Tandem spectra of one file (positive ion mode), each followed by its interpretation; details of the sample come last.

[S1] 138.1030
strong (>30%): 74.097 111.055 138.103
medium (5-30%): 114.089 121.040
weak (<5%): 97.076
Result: Composition C7H12N3+; not identified further. This scan alone may not settle the call. Retention time: 8.7 min.

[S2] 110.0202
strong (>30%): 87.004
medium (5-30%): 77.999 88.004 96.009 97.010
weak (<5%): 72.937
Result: Probably not a sample metabolite as such: magnesium adduct ion, MgC2H4N3O+. Estimated probability 0.91. Retention time: 9.0 min.

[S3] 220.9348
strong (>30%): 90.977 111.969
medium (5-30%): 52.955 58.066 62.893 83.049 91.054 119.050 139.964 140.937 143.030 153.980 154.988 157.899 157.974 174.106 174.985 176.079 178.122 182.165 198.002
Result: Reads as inorganic or metal-containing ion. Estimated probability 0.80. Retention time: 9.0 min.

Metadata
Instrument: Q Exactive
Study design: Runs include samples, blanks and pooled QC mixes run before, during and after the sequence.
Data set: Laboratory UC Berkeley Metabolomics
